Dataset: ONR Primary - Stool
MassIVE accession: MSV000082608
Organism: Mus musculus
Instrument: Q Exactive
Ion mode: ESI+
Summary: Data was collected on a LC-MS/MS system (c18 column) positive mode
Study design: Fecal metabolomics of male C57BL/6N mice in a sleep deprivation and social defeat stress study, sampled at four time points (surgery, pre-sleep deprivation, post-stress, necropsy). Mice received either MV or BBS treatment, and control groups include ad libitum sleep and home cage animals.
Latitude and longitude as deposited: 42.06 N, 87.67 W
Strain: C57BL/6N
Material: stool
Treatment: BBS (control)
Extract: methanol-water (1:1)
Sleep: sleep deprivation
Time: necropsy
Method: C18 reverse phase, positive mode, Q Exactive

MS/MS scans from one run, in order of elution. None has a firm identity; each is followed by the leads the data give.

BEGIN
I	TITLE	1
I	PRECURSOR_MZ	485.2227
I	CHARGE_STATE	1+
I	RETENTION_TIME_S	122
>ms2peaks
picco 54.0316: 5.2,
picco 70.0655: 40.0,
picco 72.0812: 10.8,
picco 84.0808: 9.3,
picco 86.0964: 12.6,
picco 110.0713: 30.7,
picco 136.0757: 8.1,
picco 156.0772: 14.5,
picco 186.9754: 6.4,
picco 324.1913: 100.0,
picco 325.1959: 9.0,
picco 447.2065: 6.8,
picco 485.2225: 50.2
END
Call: Low-mass fragments fit 136.0757 C8H10NO+, 110.0713 C5H8N3+, 86.0964 C5H12N+, 84.0808 C5H10N+, 72.0812 C4H10N+, 70.0655 C4H8N+. No formula scored well. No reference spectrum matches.

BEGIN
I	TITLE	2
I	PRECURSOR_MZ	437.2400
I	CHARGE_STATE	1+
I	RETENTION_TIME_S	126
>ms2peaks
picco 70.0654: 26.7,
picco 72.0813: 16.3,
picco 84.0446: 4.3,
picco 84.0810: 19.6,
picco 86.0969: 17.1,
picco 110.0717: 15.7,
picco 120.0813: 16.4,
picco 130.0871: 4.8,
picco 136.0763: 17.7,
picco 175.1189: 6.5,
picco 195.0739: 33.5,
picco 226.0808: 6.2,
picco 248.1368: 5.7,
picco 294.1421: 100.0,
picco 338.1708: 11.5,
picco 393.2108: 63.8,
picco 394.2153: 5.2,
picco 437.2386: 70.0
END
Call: Low-mass fragments fit 136.0763 C8H10NO+, 120.0813 C8H10N+, 86.0969 C5H12N+, 84.0810 C5H10N+, 72.0813 C4H10N+, 70.0654 C4H8N+. No formula scored well. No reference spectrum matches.

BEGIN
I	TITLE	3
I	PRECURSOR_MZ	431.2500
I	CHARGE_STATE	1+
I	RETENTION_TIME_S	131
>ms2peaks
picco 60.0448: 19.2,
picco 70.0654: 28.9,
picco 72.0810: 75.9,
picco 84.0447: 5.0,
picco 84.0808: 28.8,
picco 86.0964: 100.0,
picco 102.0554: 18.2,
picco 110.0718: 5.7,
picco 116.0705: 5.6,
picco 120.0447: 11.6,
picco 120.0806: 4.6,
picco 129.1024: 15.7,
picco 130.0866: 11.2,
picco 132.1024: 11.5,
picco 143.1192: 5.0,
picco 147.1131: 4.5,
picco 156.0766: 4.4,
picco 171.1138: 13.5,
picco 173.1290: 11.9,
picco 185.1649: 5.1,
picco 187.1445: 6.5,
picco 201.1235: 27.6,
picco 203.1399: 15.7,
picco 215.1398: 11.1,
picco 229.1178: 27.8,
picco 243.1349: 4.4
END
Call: Tentatively CCC(C)C(N)C(=O)NC(C)C(=O)NC(C(=O)NC(CCC(=O)O)C(=O)O)C(C)C or a related isomer (C19H34N4O7, [M+H]+). Estimated probability 0.51.
Peaks:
- 243.1349 C11H19N2O4+
- 229.1178 C10H17N2O4+
- 215.1398 C10H19N2O3+
- 203.1399 C9H19N2O3+
- 201.1235 C9H17N2O3+
- 187.1445 C9H19N2O2+
- 185.1649 C10H21N2O+
- 173.1290 C8H17N2O2+
- 156.0766 C6H10N3O2+
- 147.1131 C6H15N2O2+
- 132.1024 C6H14NO2+
- 130.0866 C6H12NO2+
- 129.1024 C6H13N2O+
- 120.0806 C8H10N+
- 120.0447 C7H6NO+
- 116.0705 C5H10NO2+
- 110.0718 C5H8N3+
- 102.0554 C4H8NO2+
- 86.0964 C5H12N+
- 84.0808 C5H10N+
- 84.0447 C4H6NO+
- 72.0810 C4H10N+
- 70.0654 C4H8N+
- 60.0448 C2H6NO+

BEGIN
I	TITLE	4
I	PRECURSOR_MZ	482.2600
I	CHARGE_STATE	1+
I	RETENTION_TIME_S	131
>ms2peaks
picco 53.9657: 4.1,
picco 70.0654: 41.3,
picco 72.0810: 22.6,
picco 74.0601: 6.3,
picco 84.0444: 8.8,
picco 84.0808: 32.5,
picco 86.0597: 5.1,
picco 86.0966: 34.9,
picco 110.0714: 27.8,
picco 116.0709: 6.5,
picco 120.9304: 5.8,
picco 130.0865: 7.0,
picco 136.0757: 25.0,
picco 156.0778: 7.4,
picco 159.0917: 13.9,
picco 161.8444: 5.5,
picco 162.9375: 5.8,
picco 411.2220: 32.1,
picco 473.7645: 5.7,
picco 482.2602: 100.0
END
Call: Low-mass fragments fit 159.0917 C10H11N2+, 136.0757 C8H10NO+, 130.0865 C6H12NO2+, 116.0709 C5H10NO2+, 110.0714 C5H8N3+, 86.0966 C5H12N+, 86.0597 C4H8NO+, 84.0808 C5H10N+, 84.0444 C4H6NO+, 74.0601 C3H8NO+, 72.0810 C4H10N+, 70.0654 C4H8N+. Ranked ion formulas (unconfirmed): C22H36N5O7+ (score 0.14, explains 83%). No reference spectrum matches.

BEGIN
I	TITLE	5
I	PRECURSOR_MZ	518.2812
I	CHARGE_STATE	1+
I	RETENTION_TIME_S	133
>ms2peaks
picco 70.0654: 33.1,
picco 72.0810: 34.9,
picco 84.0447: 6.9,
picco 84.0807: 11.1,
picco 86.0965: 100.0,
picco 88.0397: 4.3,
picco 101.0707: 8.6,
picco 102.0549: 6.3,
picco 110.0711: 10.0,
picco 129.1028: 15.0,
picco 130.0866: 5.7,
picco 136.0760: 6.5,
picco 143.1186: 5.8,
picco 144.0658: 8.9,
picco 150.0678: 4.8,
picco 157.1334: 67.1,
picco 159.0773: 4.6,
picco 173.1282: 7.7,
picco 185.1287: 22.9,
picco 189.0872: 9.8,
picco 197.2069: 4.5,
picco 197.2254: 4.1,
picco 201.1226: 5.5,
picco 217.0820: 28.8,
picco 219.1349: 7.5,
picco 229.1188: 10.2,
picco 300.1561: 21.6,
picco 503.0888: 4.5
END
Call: Ion formula probably C22H40N5O9+. This spectrum alone may not be enough to confirm it. Estimated probability 0.74.
Peaks:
- 300.1561 C13H22N3O5+
- 229.1188 C10H17N2O4+
- 219.1349 C9H19N2O4+
- 217.0820 C8H13N2O5+
- 201.1226 C9H17N2O3+
- 197.2254 C14H29+
- 189.0872 C7H13N2O4+
- 185.1287 C9H17N2O2+
- 173.1282 C8H17N2O2+
- 159.0773 C6H11N2O3+
- 157.1334 C8H17N2O+
- 144.0658 C6H10NO3+
- 143.1186 C7H15N2O+
- 136.0760 C8H10NO+
- 130.0866 C6H12NO2+
- 129.1028 C6H13N2O+
- 110.0711 C5H8N3+
- 102.0549 C4H8NO2+
- 101.0707 C4H9N2O+
- 88.0397 C3H6NO2+
- 86.0965 C5H12N+
- 84.0807 C5H10N+
- 84.0447 C4H6NO+
- 72.0810 C4H10N+
- 70.0654 C4H8N+

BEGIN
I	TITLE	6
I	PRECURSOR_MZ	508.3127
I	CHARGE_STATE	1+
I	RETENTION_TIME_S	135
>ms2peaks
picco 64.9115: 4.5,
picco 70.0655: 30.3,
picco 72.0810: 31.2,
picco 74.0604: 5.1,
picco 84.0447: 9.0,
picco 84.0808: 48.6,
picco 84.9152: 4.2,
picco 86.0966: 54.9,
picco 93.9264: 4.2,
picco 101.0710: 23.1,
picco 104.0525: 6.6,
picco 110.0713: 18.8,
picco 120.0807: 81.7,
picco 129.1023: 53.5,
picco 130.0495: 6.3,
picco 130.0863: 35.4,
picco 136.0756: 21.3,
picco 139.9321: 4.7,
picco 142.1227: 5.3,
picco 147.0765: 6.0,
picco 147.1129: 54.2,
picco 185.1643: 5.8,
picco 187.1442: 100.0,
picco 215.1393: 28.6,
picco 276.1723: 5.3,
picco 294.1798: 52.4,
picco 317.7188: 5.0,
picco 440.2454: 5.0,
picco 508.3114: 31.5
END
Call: Low-mass fragments fit 147.1129 C6H15N2O2+, 147.0765 C5H11N2O3+, 142.1227 C8H16NO+, 136.0756 C8H10NO+, 130.0863 C6H12NO2+, 130.0495 C5H8NO3+, 129.1023 C6H13N2O+, 120.0807 C8H10N+, 110.0713 C5H8N3+, 101.0710 C4H9N2O+, 86.0966 C5H12N+, 84.0808 C5H10N+, 84.0447 C4H6NO+, 74.0604 C3H8NO+, 72.0810 C4H10N+, 70.0655 C4H8N+. Ranked ion formulas (unconfirmed): C25H42N5O6+ (score 0.17, explains 98%). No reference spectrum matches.

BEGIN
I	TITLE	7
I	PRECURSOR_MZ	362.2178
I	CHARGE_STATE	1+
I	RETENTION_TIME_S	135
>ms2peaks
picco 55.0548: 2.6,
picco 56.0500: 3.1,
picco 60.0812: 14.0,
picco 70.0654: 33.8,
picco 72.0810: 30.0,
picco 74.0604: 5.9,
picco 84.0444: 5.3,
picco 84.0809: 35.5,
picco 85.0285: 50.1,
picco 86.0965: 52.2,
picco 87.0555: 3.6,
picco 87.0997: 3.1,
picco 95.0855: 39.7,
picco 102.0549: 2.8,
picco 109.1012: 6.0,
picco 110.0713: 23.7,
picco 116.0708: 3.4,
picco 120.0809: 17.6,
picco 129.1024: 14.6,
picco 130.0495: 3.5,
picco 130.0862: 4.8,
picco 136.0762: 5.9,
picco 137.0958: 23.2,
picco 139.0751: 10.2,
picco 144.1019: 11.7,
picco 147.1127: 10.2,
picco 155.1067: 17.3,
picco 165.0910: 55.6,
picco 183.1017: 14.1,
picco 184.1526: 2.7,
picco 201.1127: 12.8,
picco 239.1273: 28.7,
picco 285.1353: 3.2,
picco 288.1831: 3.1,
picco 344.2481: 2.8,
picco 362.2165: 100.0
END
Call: Likely the lipid CAR 10:1;O3 (C17H31NO7, [M+H]+). Estimated probability 0.87.
Peaks:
- 362.2165 C17H32NO7+ precursor
- 201.1127 C10H17O4+
- 183.1017 C10H15O3+
- 165.0910 C10H13O2+
- 155.1067 C9H15O2+
- 144.1019 C7H14NO2+
- 139.0751 C8H11O2+
- 137.0958 C9H13O+
- 136.0762 C8H10NO+
- 130.0862 C6H12NO2+
- 130.0495 C5H8NO3+
- 120.0809 C8H10N+
- 116.0708 C5H10NO2+
- 109.1012 C8H13+
- 102.0549 C4H8NO2+
- 95.0855 C7H11+
- 86.0965 C5H12N+
- 85.0285 C4H5O2+
- 84.0809 C5H10N+
- 84.0444 C4H6NO+
- 74.0604 C3H8NO+
- 72.0810 C4H10N+
- 70.0654 C4H8N+
- 60.0812 C3H10N+
- 56.0500 C3H6N+
- 55.0548 C4H7+

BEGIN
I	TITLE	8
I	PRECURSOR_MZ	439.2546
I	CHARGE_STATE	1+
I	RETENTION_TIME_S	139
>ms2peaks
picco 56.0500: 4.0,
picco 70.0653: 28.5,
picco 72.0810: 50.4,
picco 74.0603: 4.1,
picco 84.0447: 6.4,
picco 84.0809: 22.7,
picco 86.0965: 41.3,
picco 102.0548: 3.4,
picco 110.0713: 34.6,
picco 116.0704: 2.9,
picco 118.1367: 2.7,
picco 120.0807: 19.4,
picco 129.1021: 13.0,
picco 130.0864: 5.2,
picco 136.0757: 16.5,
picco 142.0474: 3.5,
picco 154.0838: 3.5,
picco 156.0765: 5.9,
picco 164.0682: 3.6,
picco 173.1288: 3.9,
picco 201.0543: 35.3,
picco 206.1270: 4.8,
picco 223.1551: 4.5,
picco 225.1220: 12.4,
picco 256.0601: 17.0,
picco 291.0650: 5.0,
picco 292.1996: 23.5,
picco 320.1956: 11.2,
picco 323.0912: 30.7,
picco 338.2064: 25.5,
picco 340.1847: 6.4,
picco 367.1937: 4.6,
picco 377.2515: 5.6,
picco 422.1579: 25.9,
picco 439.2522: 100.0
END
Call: C19H36N4NaO6+; most likely C19H36N4O6 as [M+Na]+. No structure assigned. A better scan would help confirm this. Estimated probability 0.72.
Peaks:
- 439.2522 C19H36N4NaO6+ precursor
- 377.2515 C18H34N4NaO3+ (CH2O3 lost)
- 367.1937 C15H28N4NaO5+ (C4H8O lost)
- 340.1847 C14H27N3NaO5+ (C5H9NO lost)
- 292.1996 C14H27N3NaO2+
- 223.1551 C11H19N4O+
- 206.1270 C9H17N3NaO+
- 201.0543 C12H9O3+
- 173.1288 C8H17N2O2+
- 164.0682 C7H11NNaO2+
- 156.0765 C6H10N3O2+
- 154.0838 C6H13NNaO2+
- 142.0474 C4H9NNaO3+
- 136.0757 C8H10NO+
- 130.0864 C6H12NO2+
- 129.1021 C6H13N2O+
- 120.0807 C8H10N+
- 116.0704 C5H10NO2+
- 110.0713 C5H8N3+
- 102.0548 C4H8NO2+
- 86.0965 C5H12N+
- 84.0809 C5H10N+
- 84.0447 C4H6NO+
- 74.0603 C3H8NO+
- 72.0810 C4H10N+
- 70.0653 C4H8N+
- 56.0500 C3H6N+

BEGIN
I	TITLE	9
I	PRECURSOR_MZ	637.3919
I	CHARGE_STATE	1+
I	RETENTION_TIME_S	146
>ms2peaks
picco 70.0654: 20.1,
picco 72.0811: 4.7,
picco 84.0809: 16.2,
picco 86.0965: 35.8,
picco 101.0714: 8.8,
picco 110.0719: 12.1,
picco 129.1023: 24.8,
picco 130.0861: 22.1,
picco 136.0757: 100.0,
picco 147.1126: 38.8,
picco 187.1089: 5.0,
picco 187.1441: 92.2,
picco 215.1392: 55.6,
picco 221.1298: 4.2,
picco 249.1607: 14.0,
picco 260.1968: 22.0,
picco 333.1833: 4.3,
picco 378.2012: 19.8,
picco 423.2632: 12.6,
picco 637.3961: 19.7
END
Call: Ion formula probably C31H53N6O8+. Estimated probability 0.64.
Peaks:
- 637.3961 C31H53N6O8+ precursor
- 423.2632 C23H37NO6+•
- 378.2012 C19H28N3O5+
- 260.1968 C12H26N3O3+
- 249.1607 C14H21N2O2+
- 215.1392 C10H19N2O3+
- 187.1441 C9H19N2O2+
- 147.1126 C6H15N2O2+
- 136.0757 C8H10NO+
- 130.0861 C6H12NO2+
- 129.1023 C6H13N2O+
- 110.0719 C5H8N3+
- 101.0714 C4H9N2O+
- 86.0965 C5H12N+
- 84.0809 C5H10N+
- 72.0811 C4H10N+
- 70.0654 C4H8N+
Structure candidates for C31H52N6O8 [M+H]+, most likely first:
- CCC(C)C(NC(=O)C(Cc1ccc(O)cc1)NC(=O)C(CC(C)C)NC(=O)C(N)C(C)O)C(=O)NC(CCCCN)C(=O)O (in silico), p=0.06
- CC(C)CC(NC(=O)C(Cc1ccc(O)cc1)NC(=O)C(CC(C)C)NC(=O)C(N)C(C)O)C(=O)NC(CCCCN)C(=O)O, p=0.05
- not listed, p=0.89

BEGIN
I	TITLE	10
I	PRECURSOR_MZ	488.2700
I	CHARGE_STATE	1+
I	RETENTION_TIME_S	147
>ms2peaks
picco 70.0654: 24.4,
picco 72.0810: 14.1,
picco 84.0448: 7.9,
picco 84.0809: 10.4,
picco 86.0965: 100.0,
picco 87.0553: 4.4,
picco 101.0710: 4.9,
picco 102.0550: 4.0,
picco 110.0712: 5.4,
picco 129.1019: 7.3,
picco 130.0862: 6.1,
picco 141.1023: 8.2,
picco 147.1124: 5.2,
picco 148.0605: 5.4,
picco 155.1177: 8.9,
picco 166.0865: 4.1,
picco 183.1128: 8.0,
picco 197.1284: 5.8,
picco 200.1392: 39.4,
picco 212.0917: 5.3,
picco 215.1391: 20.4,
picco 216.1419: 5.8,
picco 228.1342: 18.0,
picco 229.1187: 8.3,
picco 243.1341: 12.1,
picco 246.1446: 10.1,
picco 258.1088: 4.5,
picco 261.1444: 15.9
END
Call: C21H38N5O8+; most likely C21H37N5O8 as [M+H]+. No structure assigned. Estimated probability 0.76.
Peaks:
- 261.1444 C11H21N2O5+
- 258.1088 C10H16N3O5+
- 246.1446 C10H20N3O4+
- 243.1341 C11H19N2O4+
- 229.1187 C10H17N2O4+
- 228.1342 C10H18N3O3+
- 215.1391 C10H19N2O3+
- 212.0917 C10H14NO4+
- 200.1392 C9H18N3O2+
- 197.1284 C10H17N2O2+
- 183.1128 C9H15N2O2+
- 166.0865 C9H12NO2+
- 155.1177 C8H15N2O+
- 148.0605 C5H10NO4+
- 147.1124 C6H15N2O2+
- 141.1023 C7H13N2O+
- 130.0862 C6H12NO2+
- 129.1019 C6H13N2O+
- 110.0712 C5H8N3+
- 102.0550 C4H8NO2+
- 101.0710 C4H9N2O+
- 87.0553 C3H7N2O+
- 86.0965 C5H12N+
- 84.0809 C5H10N+
- 84.0448 C4H6NO+
- 72.0810 C4H10N+
- 70.0654 C4H8N+

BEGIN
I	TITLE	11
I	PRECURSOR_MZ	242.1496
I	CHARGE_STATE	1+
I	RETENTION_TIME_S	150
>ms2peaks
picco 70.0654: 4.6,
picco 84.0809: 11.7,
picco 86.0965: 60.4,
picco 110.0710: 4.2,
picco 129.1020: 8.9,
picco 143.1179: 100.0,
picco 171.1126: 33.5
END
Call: Ion formula probably C11H20N3O3+. Likely class: Carboxylic acids and derivatives. Estimated probability 0.65.
Peaks:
- 171.1126 C8H15N2O2+ (C3H5NO lost)
- 143.1179 C7H15N2O+ (C4H5NO2 lost)
- 129.1020 C6H13N2O+
- 110.0710 C5H8N3+
- 86.0965 C5H12N+
- 84.0809 C5H10N+
- 70.0654 C4H8N+

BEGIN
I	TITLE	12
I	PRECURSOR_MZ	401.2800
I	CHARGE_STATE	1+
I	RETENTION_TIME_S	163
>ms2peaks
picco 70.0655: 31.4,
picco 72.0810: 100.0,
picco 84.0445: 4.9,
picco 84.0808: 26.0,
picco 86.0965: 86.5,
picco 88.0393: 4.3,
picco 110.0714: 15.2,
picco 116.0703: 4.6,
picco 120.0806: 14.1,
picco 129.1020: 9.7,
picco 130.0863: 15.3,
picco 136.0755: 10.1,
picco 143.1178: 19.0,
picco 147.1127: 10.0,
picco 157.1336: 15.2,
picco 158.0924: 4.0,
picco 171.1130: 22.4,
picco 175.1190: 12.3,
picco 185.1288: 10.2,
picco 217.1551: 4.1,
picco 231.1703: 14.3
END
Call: Ranked ion formulas (unconfirmed): C24H37N2O3+ (score 0.75, explains 91%). If right, neutral C24H36N2O3, [M+H]+. If C24H37N2O3+: main product ions: 231.1703 C11H23N2O3+, 217.1551 C10H21N2O3+, 185.1288 C9H17N2O2+, 171.1130 C8H15N2O2+, 157.1336 C8H17N2O+, 147.1127 C6H15N2O2+, 143.1178 C7H15N2O+, 136.0755 C8H10NO+, 130.0863 C6H12NO2+, 129.1020 C6H13N2O+, 120.0806 C8H10N+, 116.0703 C5H10NO2+, 88.0393 C3H6NO2+, 86.0965 C5H12N+, 84.0808 C5H10N+, 84.0445 C4H6NO+, 72.0810 C4H10N+, 70.0655 C4H8N+. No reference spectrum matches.

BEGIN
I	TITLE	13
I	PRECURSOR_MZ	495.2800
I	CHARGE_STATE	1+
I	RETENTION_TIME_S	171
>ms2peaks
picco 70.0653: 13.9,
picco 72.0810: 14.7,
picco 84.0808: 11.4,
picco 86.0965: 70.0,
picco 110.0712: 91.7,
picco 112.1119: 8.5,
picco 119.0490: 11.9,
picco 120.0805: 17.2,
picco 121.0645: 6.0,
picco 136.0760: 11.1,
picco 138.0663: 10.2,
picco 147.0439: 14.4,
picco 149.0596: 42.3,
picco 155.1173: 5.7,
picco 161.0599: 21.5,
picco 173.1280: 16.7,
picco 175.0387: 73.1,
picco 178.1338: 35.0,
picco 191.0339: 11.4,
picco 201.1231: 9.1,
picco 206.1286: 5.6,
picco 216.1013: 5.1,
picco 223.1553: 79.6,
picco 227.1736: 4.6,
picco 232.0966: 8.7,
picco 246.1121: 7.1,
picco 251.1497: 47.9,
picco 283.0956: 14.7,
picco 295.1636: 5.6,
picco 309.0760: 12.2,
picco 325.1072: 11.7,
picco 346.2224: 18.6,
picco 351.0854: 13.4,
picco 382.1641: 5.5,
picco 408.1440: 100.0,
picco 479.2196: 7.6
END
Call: Low-mass fragments fit 138.0663 C6H8N3O+, 136.0760 C8H10NO+, 120.0805 C8H10N+, 112.1119 C7H14N+, 110.0712 C5H8N3+, 86.0965 C5H12N+, 84.0808 C5H10N+, 72.0810 C4H10N+, 70.0653 C4H8N+. No formula scored well. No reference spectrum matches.

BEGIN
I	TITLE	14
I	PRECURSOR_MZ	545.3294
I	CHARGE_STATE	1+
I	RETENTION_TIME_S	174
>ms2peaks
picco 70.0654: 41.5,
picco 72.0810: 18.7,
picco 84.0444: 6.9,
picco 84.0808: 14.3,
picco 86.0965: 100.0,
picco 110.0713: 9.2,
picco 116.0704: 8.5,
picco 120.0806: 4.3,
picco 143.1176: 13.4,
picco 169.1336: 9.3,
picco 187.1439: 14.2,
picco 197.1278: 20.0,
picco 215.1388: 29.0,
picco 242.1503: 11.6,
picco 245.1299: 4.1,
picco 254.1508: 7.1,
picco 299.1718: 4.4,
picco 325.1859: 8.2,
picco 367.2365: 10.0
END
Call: Ion formula probably C24H45N6O8+. This spectrum alone may not be enough to confirm it. Estimated probability 0.60.
Peaks:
- 299.1718 C13H23N4O4+
- 242.1503 C11H20N3O3+
- 215.1388 C10H19N2O3+
- 197.1278 C10H17N2O2+
- 187.1439 C9H19N2O2+
- 169.1336 C9H17N2O+
- 143.1176 C7H15N2O+
- 120.0806 C8H10N+
- 116.0704 C5H10NO2+
- 110.0713 C5H8N3+
- 86.0965 C5H12N+
- 84.0808 C5H10N+
- 84.0444 C4H6NO+
- 72.0810 C4H10N+
- 70.0654 C4H8N+

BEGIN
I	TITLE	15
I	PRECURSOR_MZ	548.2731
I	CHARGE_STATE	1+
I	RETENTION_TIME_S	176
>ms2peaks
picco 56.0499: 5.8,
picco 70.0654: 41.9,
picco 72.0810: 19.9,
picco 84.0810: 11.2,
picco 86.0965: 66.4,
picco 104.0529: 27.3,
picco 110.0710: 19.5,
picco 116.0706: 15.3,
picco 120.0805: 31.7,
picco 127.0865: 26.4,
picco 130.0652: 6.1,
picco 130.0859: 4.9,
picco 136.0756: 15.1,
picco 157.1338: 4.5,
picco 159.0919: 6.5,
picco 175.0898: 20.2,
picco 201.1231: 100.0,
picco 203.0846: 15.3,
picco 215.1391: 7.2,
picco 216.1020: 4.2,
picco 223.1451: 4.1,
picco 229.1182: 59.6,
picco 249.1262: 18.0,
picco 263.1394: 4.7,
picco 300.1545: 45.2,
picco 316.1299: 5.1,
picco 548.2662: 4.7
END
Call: Low-mass fragments fit 159.0919 C10H11N2+, 136.0756 C8H10NO+, 130.0652 C9H8N+, 127.0865 C6H11N2O+, 120.0805 C8H10N+, 116.0706 C5H10NO2+, 110.0710 C5H8N3+, 86.0965 C5H12N+, 84.0810 C5H10N+, 72.0810 C4H10N+, 70.0654 C4H8N+, 56.0499 C3H6N+. No formula scored well. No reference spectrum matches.

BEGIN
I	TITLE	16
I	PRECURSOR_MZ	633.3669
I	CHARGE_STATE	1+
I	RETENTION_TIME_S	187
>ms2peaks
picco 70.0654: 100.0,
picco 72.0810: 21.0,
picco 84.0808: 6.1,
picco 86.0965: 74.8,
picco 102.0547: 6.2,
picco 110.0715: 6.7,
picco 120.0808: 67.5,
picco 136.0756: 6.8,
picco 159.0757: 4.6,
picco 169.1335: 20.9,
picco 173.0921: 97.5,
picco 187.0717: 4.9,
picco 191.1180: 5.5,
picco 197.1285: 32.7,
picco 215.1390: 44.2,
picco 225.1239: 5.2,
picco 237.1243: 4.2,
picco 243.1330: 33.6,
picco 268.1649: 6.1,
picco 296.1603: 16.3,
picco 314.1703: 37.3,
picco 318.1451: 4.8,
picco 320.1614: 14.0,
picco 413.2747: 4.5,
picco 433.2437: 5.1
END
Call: Low-mass fragments fit 173.0921 C7H13N2O3+, 169.1335 C9H17N2O+, 136.0756 C8H10NO+, 120.0808 C8H10N+, 102.0547 C4H8NO2+, 86.0965 C5H12N+, 84.0808 C5H10N+, 72.0810 C4H10N+, 70.0654 C4H8N+. No formula scored well. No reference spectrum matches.
